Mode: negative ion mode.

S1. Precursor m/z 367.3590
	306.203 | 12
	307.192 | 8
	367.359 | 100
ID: Composition C24H47O2-; not identified further. This scan alone may not settle the call. Retention time: 598 s.

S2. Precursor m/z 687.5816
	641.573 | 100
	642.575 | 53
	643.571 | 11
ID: Reads as inorganic or metal-containing ion. (p = 0.80). Retention time: 609 s.

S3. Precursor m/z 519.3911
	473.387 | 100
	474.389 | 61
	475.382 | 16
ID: Tentative composition C28H55O8-. This scan alone may not settle the call. Retention time: 595 s.

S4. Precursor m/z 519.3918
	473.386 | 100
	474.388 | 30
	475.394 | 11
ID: Tentative composition C28H55O8-. (p = 0.72). Retention time: 593 s.
Fragment ions: 473.386: C27H53O6- loss of CH2O2

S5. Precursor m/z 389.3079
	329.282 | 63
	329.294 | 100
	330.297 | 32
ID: Tentative composition C25H41O3-. This scan alone may not settle the call. Much of the strong signal is not assigned to this ion. Retention time: 608 s.

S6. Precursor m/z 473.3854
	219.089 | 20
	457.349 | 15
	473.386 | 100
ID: Tentative composition C27H53O6-. Another ion of the same compound would help confirm this. Retention time: 593 s.

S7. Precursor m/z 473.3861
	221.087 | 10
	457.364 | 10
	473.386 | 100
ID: Tentative composition C27H53O6-. Another ion of the same compound would help confirm this. Retention time: 595 s.

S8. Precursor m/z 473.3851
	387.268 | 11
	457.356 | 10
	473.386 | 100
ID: Tentative composition C27H53O6-. Another ion of the same compound would help confirm this. Retention time: 597 s.

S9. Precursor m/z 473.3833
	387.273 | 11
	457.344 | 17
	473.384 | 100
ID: Tentative composition C27H53O6-. Another ion of the same compound would help confirm this. Retention time: 600 s.

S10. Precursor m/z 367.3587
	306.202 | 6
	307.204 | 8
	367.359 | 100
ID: Tentative composition C24H47O2-. This scan alone may not settle the call. Retention time: 609 s.

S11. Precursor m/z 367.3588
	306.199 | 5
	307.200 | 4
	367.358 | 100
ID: Composition C24H47O2-; not identified further. This scan alone may not settle the call. Retention time: 605 s.

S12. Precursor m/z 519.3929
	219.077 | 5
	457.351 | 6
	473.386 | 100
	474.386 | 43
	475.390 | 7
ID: Composition C28H55O8-; not identified further. This scan alone may not settle the call. (p = 0.91). Retention time: 609 s.
Fragment ions: 473.386: C27H53O6- loss of CH2O2

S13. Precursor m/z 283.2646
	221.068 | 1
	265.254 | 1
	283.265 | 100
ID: Ion C18H35O2-, likely [M-H]- of C18H36O2; structure open. Likely class: Fatty Acyls. This scan alone may not settle the call. (p = 0.73). Retention time: 593 s.
Fragment ions: 265.254: C18H33O- loss of H2O | 283.265: C18H35O2- (precursor)

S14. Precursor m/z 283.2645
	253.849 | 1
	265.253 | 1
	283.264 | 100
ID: Ion C18H35O2-, likely [M-H]- of C18H36O2; structure open. Likely class: Fatty Acyls. This scan alone may not settle the call. (p = 0.78). Retention time: 594 s.
Fragment ions: 265.253: C18H33O- loss of H2O | 283.264: C18H35O2- (precursor)

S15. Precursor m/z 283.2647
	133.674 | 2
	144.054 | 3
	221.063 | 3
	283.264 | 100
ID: Composition C18H35O2-; not identified further. This scan alone may not settle the call. Retention time: 591 s.

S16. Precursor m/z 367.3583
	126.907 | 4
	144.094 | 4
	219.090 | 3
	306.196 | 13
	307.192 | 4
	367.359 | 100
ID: Composition C24H47O2-; not identified further. This scan alone may not settle the call. Retention time: 604 s.

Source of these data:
Acquired on: Bruker timsTOF
Run details: run type: blank
Title: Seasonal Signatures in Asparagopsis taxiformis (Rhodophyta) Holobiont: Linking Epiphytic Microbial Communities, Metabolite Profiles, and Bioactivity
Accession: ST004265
